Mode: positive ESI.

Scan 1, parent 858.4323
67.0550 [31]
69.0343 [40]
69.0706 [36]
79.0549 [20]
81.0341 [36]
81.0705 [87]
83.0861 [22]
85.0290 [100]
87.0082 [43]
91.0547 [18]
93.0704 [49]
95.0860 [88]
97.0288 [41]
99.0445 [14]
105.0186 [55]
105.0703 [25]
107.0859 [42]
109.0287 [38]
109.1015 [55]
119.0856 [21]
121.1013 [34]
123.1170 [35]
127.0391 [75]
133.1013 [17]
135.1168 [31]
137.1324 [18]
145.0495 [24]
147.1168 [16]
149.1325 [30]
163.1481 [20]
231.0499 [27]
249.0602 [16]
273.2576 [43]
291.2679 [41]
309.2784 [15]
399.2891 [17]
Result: Low-mass fragments fit 163.1481 C12H19+, 149.1325 C11H17+, 147.1168 C11H15+, 145.0495 C6H9O4+, 137.1324 C10H17+, 135.1168 C10H15+, 133.1013 C10H13+, 127.0391 C6H7O3+, 123.1170 C9H15+, 121.1013 C9H13+, 119.0856 C9H11+, 109.1015 C8H13+, 109.0287 C6H5O2+, 107.0859 C8H11+, 105.0703 C8H9+, 105.0186 C3H5O4+, 99.0445 C5H7O2+, 97.0288 C5H5O2+, 95.0860 C7H11+, 93.0704 C7H9+, 91.0547 C7H7+, 87.0082 C3H3O3+, 85.0290 C4H5O2+. Commonly read as 91.0547 (benzyl or tropylium), though other structures fit. CE 27.5.

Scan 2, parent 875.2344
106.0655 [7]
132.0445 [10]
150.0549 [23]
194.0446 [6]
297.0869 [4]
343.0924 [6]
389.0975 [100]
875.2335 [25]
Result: Ion formula probably C39H43N2O21+. Estimated probability 0.69. CE 27.5.
Structure candidates for C39H42N2O21 [M+H]+, most likely first: O=C(C=Cc1ccc(O)c(O)c1)OCC1OC(Oc2cc3c(cc2O)CC(C(=O)O)N3C=CC2=CC(C(=O)O)=NC(C(=O)O)C2)C(OC2OC(CO)C(O)C(O)C2O)C(O)C1O: 10%; O=C(C=Cc1ccc(O)cc1)OC1C(OC2C(Oc3cc4c(cc3O)N(CC=C3C=C(C(=O)O)NC(C(=O)O)C3)C(C(=O)O)C4)OC(CO)C(O)C2O)OC(C(=O)O)C(O)C1O: 9%; none of these: 81%
Peak assignments: m/z 106.0655 C7H8N+; m/z 132.0445 C8H6NO+; m/z 150.0549 C8H8NO2+; m/z 194.0446 C9H8NO4+; m/z 297.0869 C16H13N2O4+; m/z 343.0924 C17H15N2O6+; m/z 875.2335 C39H43N2O21+ precursor

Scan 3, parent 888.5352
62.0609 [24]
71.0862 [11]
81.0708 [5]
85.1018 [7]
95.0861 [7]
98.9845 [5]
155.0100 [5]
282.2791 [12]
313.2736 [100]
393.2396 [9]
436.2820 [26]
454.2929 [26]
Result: Low-mass fragments fit 95.0861 C7H11+, 85.1018 C6H13+. CE 27.5.

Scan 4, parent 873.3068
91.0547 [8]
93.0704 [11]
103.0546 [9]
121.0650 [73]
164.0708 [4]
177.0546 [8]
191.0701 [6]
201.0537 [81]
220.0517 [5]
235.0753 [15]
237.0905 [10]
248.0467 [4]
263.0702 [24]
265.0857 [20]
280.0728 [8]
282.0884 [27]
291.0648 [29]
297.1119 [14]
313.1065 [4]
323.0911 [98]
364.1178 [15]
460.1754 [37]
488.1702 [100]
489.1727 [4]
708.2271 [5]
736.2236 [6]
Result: Low-mass fragments fit 121.0650 C8H9O+, 103.0546 C8H7+, 93.0704 C7H9+, 91.0547 C7H7+. CE 27.5.

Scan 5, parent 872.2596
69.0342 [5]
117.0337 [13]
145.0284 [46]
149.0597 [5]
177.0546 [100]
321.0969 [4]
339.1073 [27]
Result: Ion formula probably C41H46NO20+. Estimated probability 0.84. CE 27.5.
Peak assignments: m/z 69.0342 C4H5O+; m/z 117.0337 C8H5O+; m/z 145.0284 C9H5O2+; m/z 149.0597 C9H9O2+; m/z 177.0546 C10H9O3+; m/z 321.0969 C16H17O7+; m/z 339.1073 C16H19O8+

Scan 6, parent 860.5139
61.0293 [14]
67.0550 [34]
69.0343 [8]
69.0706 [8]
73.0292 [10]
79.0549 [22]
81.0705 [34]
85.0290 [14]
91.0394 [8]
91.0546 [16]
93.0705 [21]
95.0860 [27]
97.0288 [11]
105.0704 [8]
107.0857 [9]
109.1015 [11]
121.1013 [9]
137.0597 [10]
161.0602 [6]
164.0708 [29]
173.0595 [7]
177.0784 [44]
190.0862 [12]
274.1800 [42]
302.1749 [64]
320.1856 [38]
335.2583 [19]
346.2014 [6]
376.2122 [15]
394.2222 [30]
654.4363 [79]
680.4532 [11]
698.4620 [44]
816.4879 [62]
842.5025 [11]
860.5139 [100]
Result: Neutral losses: C6H10O5 to 698.4620, C6H12O6 to 680.4532. Low-mass fragments fit 121.1013 C9H13+, 109.1015 C8H13+, 107.0857 C8H11+, 105.0704 C8H9+, 97.0288 C5H5O2+, 95.0860 C7H11+, 91.0546 C7H7+, 91.0394 C3H7O3+, 85.0290 C4H5O2+. Commonly read as 91.0546 (benzyl or tropylium), though other structures fit. CE 27.5.

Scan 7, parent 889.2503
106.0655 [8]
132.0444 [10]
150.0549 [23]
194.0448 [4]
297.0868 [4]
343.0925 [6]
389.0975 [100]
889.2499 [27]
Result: Ion formula probably C40H45N2O21+. Estimated probability 0.84. CE 27.5.
Peak assignments: m/z 106.0655 C7H8N+; m/z 132.0444 C8H6NO+; m/z 150.0549 C8H8NO2+; m/z 194.0448 C9H8NO4+; m/z 297.0868 C16H13N2O4+; m/z 343.0925 C17H15N2O6+; m/z 889.2499 C40H45N2O21+ precursor

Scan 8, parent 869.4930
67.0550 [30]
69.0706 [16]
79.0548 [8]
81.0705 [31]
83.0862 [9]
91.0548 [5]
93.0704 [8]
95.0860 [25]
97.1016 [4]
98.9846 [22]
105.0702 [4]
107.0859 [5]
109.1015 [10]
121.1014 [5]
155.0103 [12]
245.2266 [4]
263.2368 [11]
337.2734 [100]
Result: Low-mass fragments fit 109.1015 C8H13+, 95.0860 C7H11+, 93.0704 C7H9+, 91.0548 C7H7+. CE 27.5.

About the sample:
Organism listed for the study: Portulaca oleracea
MS platform: Q Exactive
Project: Reference metabolome of Portulaca oleracea, several tissues, redundant spectra removed
